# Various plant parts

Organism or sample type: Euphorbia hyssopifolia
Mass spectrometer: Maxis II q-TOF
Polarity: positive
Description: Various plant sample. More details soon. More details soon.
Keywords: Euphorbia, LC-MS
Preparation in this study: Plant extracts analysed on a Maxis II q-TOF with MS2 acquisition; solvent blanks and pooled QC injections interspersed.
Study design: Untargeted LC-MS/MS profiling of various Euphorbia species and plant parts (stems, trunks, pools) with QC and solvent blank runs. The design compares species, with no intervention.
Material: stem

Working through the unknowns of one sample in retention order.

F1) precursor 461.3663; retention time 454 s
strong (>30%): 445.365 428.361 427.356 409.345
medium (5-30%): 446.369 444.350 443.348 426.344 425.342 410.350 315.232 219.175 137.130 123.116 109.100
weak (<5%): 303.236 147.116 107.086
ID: Likely formula C29H48O4 ([M+H]+, ion C29H49O4+).

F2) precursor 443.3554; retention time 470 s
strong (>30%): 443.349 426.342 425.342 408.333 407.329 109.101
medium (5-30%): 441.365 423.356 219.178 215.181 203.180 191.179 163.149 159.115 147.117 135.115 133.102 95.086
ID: Likely formula C29H46O3 ([M+H]+, ion C29H47O3+). Confidence 0.87.
Fragment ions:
  95.086 C7H11+
  109.101 C8H13+
  133.102 C10H13+
  135.115 C10H15+
  159.115 C12H15+
  163.149 C12H19+
  191.179 C14H23+
  203.180 C15H23+
  215.181 C16H23+
  407.329 C29H43O+ (2 H2O lost)
  425.342 C29H45O2+ (H2O lost)
  443.349 precursor

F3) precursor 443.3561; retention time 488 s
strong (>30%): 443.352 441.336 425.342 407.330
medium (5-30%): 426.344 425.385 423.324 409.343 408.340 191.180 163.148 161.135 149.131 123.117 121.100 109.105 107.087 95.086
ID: Likely formula C29H46O3 ([M+H]+, ion C29H47O3+). Confidence 0.89.
Fragment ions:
  95.086 C7H11+
  107.087 C8H11+
  163.148 C12H19+
  191.180 C14H23+
  407.330 C29H43O+ (2 H2O lost)
  425.342 C29H45O2+ (H2O lost)
  443.352 precursor

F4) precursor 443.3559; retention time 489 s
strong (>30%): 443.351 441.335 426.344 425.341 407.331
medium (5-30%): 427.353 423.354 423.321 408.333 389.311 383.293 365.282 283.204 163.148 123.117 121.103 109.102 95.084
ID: Likely formula C29H46O3 ([M+H]+, ion C29H47O3+). Confidence 0.90.
Fragment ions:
  95.084 C7H11+
  109.102 C8H13+
  163.148 C12H19+
  283.204 C20H27O+
  365.282 C26H37O+ (C3H10O2 lost)
  383.293 C26H39O2+ (C3H8O lost)
  407.331 C29H43O+ (2 H2O lost)
  425.341 C29H45O2+ (H2O lost)
  443.351 precursor

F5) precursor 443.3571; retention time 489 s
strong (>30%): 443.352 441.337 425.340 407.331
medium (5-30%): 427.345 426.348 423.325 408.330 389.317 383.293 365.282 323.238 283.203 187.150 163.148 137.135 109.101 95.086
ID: Likely formula C29H46O3 ([M+H]+, ion C29H47O3+). This scan alone may not settle the call. Confidence 0.85.
Fragment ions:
  95.086 C7H11+
  109.101 C8H13+
  163.148 C12H19+
  187.150 C14H19+
  283.203 C20H27O+
  365.282 C26H37O+ (C3H10O2 lost)
  383.293 C26H39O2+ (C3H8O lost)
  389.317 C29H41+ (3 H2O lost)
  407.331 C29H43O+ (2 H2O lost)
  425.340 C29H45O2+ (H2O lost)
  443.352 precursor

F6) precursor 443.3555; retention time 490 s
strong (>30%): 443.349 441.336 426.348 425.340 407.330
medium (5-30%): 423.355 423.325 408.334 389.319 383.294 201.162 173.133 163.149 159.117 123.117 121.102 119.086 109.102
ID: Likely formula C29H46O3 ([M+H]+, ion C29H47O3+). Confidence 0.89.
Fragment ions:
  109.102 C8H13+
  119.086 C9H11+
  159.117 C12H15+
  163.149 C12H19+
  173.133 C13H17+
  201.162 C15H21+
  383.294 C26H39O2+ (C3H8O lost)
  389.319 C29H41+ (3 H2O lost)
  407.330 C29H43O+ (2 H2O lost)
  425.340 C29H45O2+ (H2O lost)
  443.349 precursor

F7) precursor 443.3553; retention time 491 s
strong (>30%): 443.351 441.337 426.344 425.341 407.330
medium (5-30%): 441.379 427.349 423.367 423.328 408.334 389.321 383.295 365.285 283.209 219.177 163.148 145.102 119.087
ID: Likely formula C29H46O3 ([M+H]+, ion C29H47O3+). Confidence 0.90.
Fragment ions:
  119.087 C9H11+
  145.102 C11H13+
  163.148 C12H19+
  283.209 C20H27O+
  365.285 C26H37O+ (C3H10O2 lost)
  383.295 C26H39O2+ (C3H8O lost)
  389.321 C29H41+ (3 H2O lost)
  407.330 C29H43O+ (2 H2O lost)
  425.341 C29H45O2+ (H2O lost)
  443.351 precursor

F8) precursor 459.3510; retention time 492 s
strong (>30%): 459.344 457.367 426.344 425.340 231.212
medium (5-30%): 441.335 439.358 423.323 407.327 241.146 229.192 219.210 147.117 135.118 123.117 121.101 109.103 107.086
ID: Likely formula C29H46O4 ([M+H]+, ion C29H47O4+). Confidence 0.78.
Fragment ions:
  107.086 C8H11+
  109.103 C8H13+
  135.118 C10H15+
  219.210 C16H27+
  231.212 C17H27+
  241.146 C13H21O4+
  423.323 C29H43O2+ (2 H2O lost)
  441.335 C29H45O3+ (H2O lost)
  459.344 precursor

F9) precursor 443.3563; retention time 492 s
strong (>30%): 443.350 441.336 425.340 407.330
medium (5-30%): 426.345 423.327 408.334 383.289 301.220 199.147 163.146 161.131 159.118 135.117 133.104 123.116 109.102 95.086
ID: Likely formula C29H46O3 ([M+H]+, ion C29H47O3+). This scan alone may not settle the call. Confidence 0.85.
Fragment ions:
  95.086 C7H11+
  109.102 C8H13+
  135.117 C10H15+
  159.118 C12H15+
  161.131 C12H17+
  199.147 C15H19+
  301.220 C20H29O2+
  407.330 C29H43O+ (2 H2O lost)
  425.340 C29H45O2+ (H2O lost)
  443.350 precursor

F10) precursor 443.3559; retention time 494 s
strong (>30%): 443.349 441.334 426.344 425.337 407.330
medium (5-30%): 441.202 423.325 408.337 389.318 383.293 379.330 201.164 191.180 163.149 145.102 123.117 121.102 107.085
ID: Likely formula C29H46O3 ([M+H]+, ion C29H47O3+). Confidence 0.88.
Fragment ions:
  107.085 C8H11+
  145.102 C11H13+
  163.149 C12H19+
  191.180 C14H23+
  201.164 C15H21+
  383.293 C26H39O2+ (C3H8O lost)
  389.318 C29H41+ (3 H2O lost)
  407.330 C29H43O+ (2 H2O lost)
  425.337 C29H45O2+ (H2O lost)
  443.349 precursor

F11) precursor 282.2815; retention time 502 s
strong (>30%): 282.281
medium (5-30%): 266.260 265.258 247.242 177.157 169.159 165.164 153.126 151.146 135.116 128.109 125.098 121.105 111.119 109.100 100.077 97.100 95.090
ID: Ion formula probably C18H36NO+.

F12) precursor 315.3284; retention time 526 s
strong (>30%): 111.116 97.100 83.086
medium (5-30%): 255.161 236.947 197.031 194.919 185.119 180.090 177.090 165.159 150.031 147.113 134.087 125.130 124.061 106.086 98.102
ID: Tentative formulas, best first: C20H43O2+, score 0.12. Low-mass fragments fit 111.116 C8H15+, 106.086 C4H12NO2+, 97.100 C7H13+, 83.086 C6H11+.

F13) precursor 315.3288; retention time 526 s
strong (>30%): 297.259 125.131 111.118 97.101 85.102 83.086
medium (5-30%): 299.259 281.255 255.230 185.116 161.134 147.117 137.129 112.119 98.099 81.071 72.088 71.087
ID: Low-mass fragments fit 111.118 C8H15+, 97.101 C7H13+, 85.102 C6H13+, 83.086 C6H11+, 81.071 C6H9+, 71.087 C5H11+.

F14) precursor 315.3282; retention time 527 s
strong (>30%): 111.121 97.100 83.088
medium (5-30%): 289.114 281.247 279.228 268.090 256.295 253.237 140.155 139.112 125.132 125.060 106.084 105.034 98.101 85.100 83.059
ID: Low-mass fragments fit 97.100 C7H13+, 85.100 C6H13+.

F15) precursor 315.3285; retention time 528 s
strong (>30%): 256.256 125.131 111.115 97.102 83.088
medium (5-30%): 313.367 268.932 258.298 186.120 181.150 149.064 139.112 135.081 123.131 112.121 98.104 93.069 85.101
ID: Losses from the precursor: C3H9N to 256.256. Low-mass fragments fit 111.115 C8H15+, 97.102 C7H13+, 85.101 C6H13+.
